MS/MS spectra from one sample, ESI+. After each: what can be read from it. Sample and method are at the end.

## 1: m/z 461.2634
57.0339|12 C3H5O+
57.0703|15 C4H9+
69.0702|15 C5H9+
71.0858|14 C5H11+
81.0701|36 C6H9+
83.0857|10 C6H11+
95.0855|33 C7H11+
97.0648|11 C6H9O+
99.0441|11 C5H7O2+
107.0857|16 C8H11+
109.1013|35 C8H13+
119.0857|20 C9H11+
121.1012|16 C9H13+
123.1168|12 C9H15+
135.1172|12 C10H15+
148.9976|91 C2H7NaO4P+
149.0961|12 C10H13O+
149.1328|14 C11H17+
165.0909|45 C10H13O2+
313.2732|34 C19H37O3+ (C2H6NaO4P lost)
353.2659|10 C19H38NaO4+ (C2H5O3P lost)
461.2633|100 C21H43NaO7P+ precursor
Tentatively CCCCCCCCCCCCCCCC(=O)OCC(O)COP(=O)(O)OCC or a related isomer (C21H43O7P, [M+Na]+). Observed at 401 s.
Candidates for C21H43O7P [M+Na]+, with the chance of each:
  CCCCCCCCCCCCCCCC(=O)OCC(O)COP(=O)(O)OCC (38%)
  CCCCCCCCCCCCCCCC(=O)OCC(O)COP(=O)(OC)OC (23%)
  not listed (39%)

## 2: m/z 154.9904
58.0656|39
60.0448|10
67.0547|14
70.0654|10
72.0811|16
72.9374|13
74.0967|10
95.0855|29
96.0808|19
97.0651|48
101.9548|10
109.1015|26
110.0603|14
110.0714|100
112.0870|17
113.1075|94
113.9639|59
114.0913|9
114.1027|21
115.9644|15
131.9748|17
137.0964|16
No annotation. Observed at 389 s.

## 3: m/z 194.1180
58.0656|7 C3H8N+ (C8H8O2 lost)
83.9298|4
89.0598|32
91.0541|4
93.0700|8 C7H9+ (C4H7NO2 lost)
107.0856|8 C8H11+ (C3H5NO2 lost)
111.0804|5 C7H11O+ (C4H5NO lost)
113.9637|4
124.0873|10
125.9644|6
130.0171|8
131.9512|10
133.0862|5
135.0443|34 C8H7O2+ (C3H9N lost)
135.1171|100 C10H15+ (CHNO2 lost)
136.1207|11
137.0966|4 C9H13O+ (C2H3NO lost)
140.9518|4
149.0601|4 C9H9O2+ (C2H7N lost)
149.9618|12
172.9777|6
194.1180|63 C11H16NO2+ precursor
Best ion formula, uncertain: C11H16NO2+. Observed at 375 s.

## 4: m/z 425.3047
67.0545|8 C5H7+
69.0702|7 C5H9+
81.0701|56 C6H9+
89.0597|13
90.9768|11
95.0856|9 C7H11+
99.0805|20 C6H11O+
105.0698|8 C8H9+
107.0857|8 C8H11+
109.1013|33 C8H13+
119.0857|7 C9H11+
123.1172|7 C9H15+
133.0861|6
133.1014|12 C10H13+
135.1175|10 C10H15+
137.0961|9 C9H13O+
155.1067|12 C9H15O2+
165.0912|15 C10H13O2+
224.9540|6
267.1745|14 C19H23O+ (C9H18O2 lost)
304.0681|6
425.3046|100 C28H41O3+ precursor
Ion C28H41O3+, likely [M+H]+ of C28H40O3; structure open. Observed at 397 s.

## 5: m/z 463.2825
55.0548|9 C4H7+
67.0546|13 C5H7+
69.0702|10 C5H9+
81.0701|16 C6H9+
83.0857|6 C6H11+
90.9765|5
91.8881|11
93.0700|5 C7H9+
95.0855|17 C7H11+
98.9843|25 H4O4P+
109.1013|12 C8H13+
119.0857|5 C9H11+
121.1014|8 C9H13+
123.1171|6 C9H15+
127.0158|14 C2H8O4P+
155.0105|55 C3H8O5P+
163.1486|5 C12H19+
165.0912|45 C10H13O2+
183.0420|100 C5H12O5P+
184.0455|6
337.2733|22 C21H37O3+ (C2H7O4P lost)
338.2776|10
Tentatively CCCCCC=CCC=CCCCCCCCC(=O)OCC(O)COP(=O)(O)OCC or a related isomer (C23H43O7P, [M+H]+). Observed at 372 s.
Candidates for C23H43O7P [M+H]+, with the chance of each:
  CCCCCC=CCC=CCCCCCCCC(=O)OCC(O)COP(=O)(O)OCC (57%)
  CCCCCC=CCC=CCCCCCCCC(=O)OC(CO)COP(=O)(O)OCC (in silico) (3%)
  not listed (40%)

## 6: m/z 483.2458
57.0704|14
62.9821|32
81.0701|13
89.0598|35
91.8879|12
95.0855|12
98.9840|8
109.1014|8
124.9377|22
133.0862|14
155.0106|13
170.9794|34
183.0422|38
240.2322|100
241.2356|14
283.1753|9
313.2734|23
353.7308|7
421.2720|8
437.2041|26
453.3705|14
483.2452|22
Mass differences fit C2H6O to 437.2041. Small ions: 133.0862 C6H13O3+, 109.1014 C8H13+, 95.0855 C7H11+, 89.0598 C4H9O2+, 81.0701 C6H9+, 57.0704 C4H9+. Often a marker: 89.0598 (polyethylene glycol unit); isomers are possible. Observed at 401 s.

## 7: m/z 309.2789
57.0704|24 C4H9+
67.0545|13 C5H7+
69.0702|28 C5H9+
71.0859|12 C5H11+
81.0700|25 C6H9+
83.0857|25 C6H11+
85.1013|13 C6H13+
90.9766|20
91.8885|17
95.0856|30 C7H11+
97.1013|32 C7H13+
106.9506|13
109.1013|24 C8H13+
111.1170|18 C8H15+ (C12H22O2 lost)
121.1014|14 C9H13+ (C11H24O2 lost)
123.0806|14 C8H11O+ (C12H26O lost)
133.1015|13 C10H13+ (C10H24O2 lost)
135.1172|12 C10H15+ (C10H22O2 lost)
149.1326|13 C11H17+ (C9H20O2 lost)
184.8891|38
270.2794|15
309.2784|100 C20H37O2+ precursor
Composition C20H37O2+; not identified further. Observed at 404 s.

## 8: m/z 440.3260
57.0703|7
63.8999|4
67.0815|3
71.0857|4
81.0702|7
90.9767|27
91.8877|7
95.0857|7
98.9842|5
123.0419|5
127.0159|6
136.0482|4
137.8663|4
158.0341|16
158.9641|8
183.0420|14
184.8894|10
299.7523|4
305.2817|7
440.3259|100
Small ions: 95.0857 C7H11+, 81.0702 C6H9+, 71.0857 C5H11+, 57.0703 C4H9+. Observed at 414 s.

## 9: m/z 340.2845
55.0547|7 C4H7+
60.0449|21 C2H6NO+
69.0702|18 C5H9+
71.0858|5 C5H11+
81.0700|14 C6H9+
83.0856|19 C6H11+
95.0855|15 C7H11+
97.0649|7 C6H9O+
97.1012|13 C7H13+
109.1014|16 C8H13+
111.1168|5 C8H15+
119.0857|6 C9H11+
121.1013|5 C9H13+
133.1013|7 C10H13+
135.1171|9 C10H15+
161.1324|6 C12H17+ (C8H21NO3 lost)
175.1480|6 C13H19+ (C7H19NO3 lost)
280.2627|9
293.2111|25
294.2148|19
298.2742|11 C18H36NO2+ (C2H2O lost)
340.2845|100 C20H38NO3+ precursor
Composition C20H38NO3+; not identified further. Observed at 365 s.

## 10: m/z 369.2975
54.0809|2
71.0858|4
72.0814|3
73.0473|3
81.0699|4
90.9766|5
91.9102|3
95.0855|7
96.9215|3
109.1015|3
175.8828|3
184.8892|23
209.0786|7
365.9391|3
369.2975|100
Composition C20H42NaO4+; not identified further. This ion alone may not settle the call. Observed at 393 s.

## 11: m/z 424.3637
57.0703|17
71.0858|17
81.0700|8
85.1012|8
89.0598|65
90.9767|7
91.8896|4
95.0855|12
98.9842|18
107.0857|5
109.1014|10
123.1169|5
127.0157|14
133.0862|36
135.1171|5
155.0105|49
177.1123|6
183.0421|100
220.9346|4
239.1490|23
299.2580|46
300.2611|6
Composition C22H50NO6+; not identified further. Some main peaks are unassigned, so the spectrum may be mixed. Observed at 368 s.

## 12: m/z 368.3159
69.0703|41 C5H9+
81.0700|49 C6H9+
83.0857|40 C6H11+
104.0708|32 C4H10NO2+
104.9122|33
121.0658|34 C8H9O+
121.1014|37 C9H13+
123.0807|57 C8H11O+
147.1170|58 C11H15+
149.1324|38 C11H17+
175.1481|42 C13H19+ (C9H23NO3 lost)
197.1093|37
215.7630|36
277.2167|100
299.3246|41
Composition C22H42NO3+; not identified further. This scan alone may not settle the call. Observed at 399 s.
Candidates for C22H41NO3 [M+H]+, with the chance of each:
  2-[methyl-[(Z)-octadec-9-enoyl]amino]propanoic acid, CCCCCCCCC=CCCCCCCCC(=O)N(C)C(C)C(=O)O (6%)
  not listed (94%)

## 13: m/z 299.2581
55.0547|21 C4H7+
57.0703|97 C4H9+
62.0604|100
67.0546|42 C5H7+
69.0702|63 C5H9+
71.0858|89 C5H11+
81.0700|90 C6H9+
83.0856|70 C6H11+
95.0855|67 C7H11+
97.1012|66 C7H13+
107.0857|27 C8H11+ (C10H24O3 lost)
109.1014|40 C8H13+ (C10H22O3 lost)
111.1170|25 C8H15+ (C10H20O3 lost)
123.1170|45 C9H15+ (C9H20O3 lost)
133.1014|21 C10H13+ (C8H22O3 lost)
141.1277|70 C9H17O+ (C9H18O2 lost)
161.1324|20 C12H17+ (C6H18O3 lost)
184.8893|26
245.2261|36 C18H29+ (3 H2O lost)
263.2370|28 C18H31O+ (2 H2O lost)
281.2473|18 C18H33O2+ (H2O lost)
299.2581|37 C18H35O3+ precursor
Ion C18H35O3+, likely [M+H]+ of C18H34O3; structure open. Observed at 372 s.
Candidates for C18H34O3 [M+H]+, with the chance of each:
  9-Oxooctadecanoic acid, CCCCCCCCCC(=O)CCCCCCCC(=O)O (46%)
  10-Oxooctadecanoic acid, CCCCCCCCC(=O)CCCCCCCCC(=O)O (5%)
  FA 18:1+1O, CCCCCCCCC1OC1CCCCCCCC(=O)O (4%)
  not listed (45%)

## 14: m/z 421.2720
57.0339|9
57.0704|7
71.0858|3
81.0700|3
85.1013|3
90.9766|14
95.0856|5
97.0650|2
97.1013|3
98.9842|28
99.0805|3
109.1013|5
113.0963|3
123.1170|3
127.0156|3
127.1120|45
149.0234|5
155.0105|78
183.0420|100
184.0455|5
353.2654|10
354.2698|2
Tentative formulas, best first: C21H42O6P+ 0.22. Small ions: 127.1120 C8H15O+, 57.0704 C4H9+, 57.0339 C3H5O+. Observed at 400 s.

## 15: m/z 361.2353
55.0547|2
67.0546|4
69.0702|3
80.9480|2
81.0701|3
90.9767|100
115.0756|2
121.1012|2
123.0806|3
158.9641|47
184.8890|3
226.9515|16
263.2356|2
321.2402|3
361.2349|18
Composition C20H34NaO4+; not identified further. This ion alone may not settle the call. Some main peaks are unassigned, so the spectrum may be mixed. Observed at 372 s.

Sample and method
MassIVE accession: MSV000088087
